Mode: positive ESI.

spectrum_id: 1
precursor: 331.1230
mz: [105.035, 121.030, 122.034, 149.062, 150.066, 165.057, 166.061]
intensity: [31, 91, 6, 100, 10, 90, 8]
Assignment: Candidate ion formulas, none certain: C16H19N4O2S+, score 0.51. If right, neutral C16H18N4O2S, [M+H]+. Retention 5.2 min.

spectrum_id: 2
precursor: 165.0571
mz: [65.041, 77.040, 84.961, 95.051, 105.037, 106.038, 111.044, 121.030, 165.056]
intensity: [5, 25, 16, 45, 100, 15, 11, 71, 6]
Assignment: Ion formula C9H9O3+; adduct and structure open. Confidence 1.00. Retention 5.2 min.
Annotated peaks: m/z 165.056 C9H9O3+ (precursor); m/z 121.030 C7H5O2+ (C2H4O lost); m/z 111.044 C6H7O2+ (C3H2O lost); m/z 95.051 C6H7O+ (C3H2O2 lost); m/z 77.040 C6H5+ (C3H4O3 lost)

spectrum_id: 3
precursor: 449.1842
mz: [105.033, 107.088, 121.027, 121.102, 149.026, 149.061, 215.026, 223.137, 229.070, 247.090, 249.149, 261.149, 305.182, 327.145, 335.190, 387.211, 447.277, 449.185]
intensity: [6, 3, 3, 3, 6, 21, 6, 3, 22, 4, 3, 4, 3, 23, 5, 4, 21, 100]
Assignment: Best ion formula, uncertain: C21H30NaO9+. A better scan would help confirm this. Confidence 0.65. Retention 5.2 min.
Annotated peaks: m/z 335.190 C19H27O5+; m/z 149.061 C9H9O2+; m/z 121.102 C9H13+

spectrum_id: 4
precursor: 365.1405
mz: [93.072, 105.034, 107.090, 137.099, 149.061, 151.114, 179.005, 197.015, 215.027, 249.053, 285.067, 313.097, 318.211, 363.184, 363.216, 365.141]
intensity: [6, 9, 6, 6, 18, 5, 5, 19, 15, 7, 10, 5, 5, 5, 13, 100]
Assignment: Best ion formula, uncertain: C20H22NaO5+. A better scan would help confirm this. Retention 5.3 min.

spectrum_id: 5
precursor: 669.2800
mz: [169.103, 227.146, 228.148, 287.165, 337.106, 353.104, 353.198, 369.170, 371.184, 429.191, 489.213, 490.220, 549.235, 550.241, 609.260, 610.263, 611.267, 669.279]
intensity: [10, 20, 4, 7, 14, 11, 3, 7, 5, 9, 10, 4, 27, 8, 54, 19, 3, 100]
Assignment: Best ion formula, uncertain: C30H46NaO15+. A better scan would help confirm this. Confidence 0.72. Retention 5.3 min.
Annotated peaks: m/z 669.279 C30H46NaO15+ (precursor); m/z 489.213 C24H34NaO9+; m/z 429.191 C22H30NaO7+; m/z 369.170 C20H26NaO5+; m/z 227.146 C16H19O+; m/z 169.103 C13H13+

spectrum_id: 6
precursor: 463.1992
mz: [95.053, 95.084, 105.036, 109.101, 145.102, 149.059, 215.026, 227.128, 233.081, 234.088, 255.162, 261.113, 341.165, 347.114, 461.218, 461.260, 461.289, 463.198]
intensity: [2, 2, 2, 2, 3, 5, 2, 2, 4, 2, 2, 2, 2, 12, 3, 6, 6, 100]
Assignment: C22H32NaO9+; most likely C22H32O9 as [M+Na]+. No structure assigned. A better scan would help confirm this. Confidence 0.75. Retention 5.3 min.
Annotated peaks: m/z 463.198 C22H32NaO9+ (precursor); m/z 347.114 C16H20NaO7+; m/z 255.162 C14H23O4+; m/z 145.102 C11H13+

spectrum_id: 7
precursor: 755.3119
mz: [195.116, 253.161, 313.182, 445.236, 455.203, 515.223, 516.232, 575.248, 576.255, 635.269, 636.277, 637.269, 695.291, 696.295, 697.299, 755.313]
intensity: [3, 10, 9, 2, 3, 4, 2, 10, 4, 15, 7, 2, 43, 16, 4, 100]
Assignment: Best ion formula, uncertain: C34H52NaO17+. Confidence 0.67. Retention 5.5 min.
Annotated peaks: m/z 755.313 C34H52NaO17+ (precursor); m/z 575.248 C28H40NaO11+; m/z 515.223 C26H36NaO9+; m/z 455.203 C24H32NaO7+; m/z 313.182 C20H25O3+; m/z 253.161 C18H21O+

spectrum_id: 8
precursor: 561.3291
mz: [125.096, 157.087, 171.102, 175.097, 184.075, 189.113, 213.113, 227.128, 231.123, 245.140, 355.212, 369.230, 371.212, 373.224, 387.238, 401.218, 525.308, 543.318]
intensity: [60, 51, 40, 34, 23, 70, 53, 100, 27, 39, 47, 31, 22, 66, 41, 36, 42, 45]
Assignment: Best ion formula, uncertain: C28H49O11+. Retention 5.5 min.
Annotated peaks: m/z 543.318 C28H47O10+ (H2O lost); m/z 525.308 C28H45O9+ (2 H2O lost); m/z 401.218 C20H33O8+; m/z 387.238 C20H35O7+; m/z 373.224 C19H33O7+; m/z 369.230 C20H33O6+; m/z 355.212 C19H31O6+; m/z 245.140 C12H21O5+; m/z 231.123 C11H19O5+; m/z 227.128 C12H19O4+; m/z 213.113 C11H17O4+; m/z 189.113 C9H17O4+; m/z 175.097 C8H15O4+; m/z 171.102 C9H15O3+; m/z 157.087 C8H13O3+; m/z 125.096 C8H13O+

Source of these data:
Organism: Homo sapiens
Mass spectrometer: maXis
Preparation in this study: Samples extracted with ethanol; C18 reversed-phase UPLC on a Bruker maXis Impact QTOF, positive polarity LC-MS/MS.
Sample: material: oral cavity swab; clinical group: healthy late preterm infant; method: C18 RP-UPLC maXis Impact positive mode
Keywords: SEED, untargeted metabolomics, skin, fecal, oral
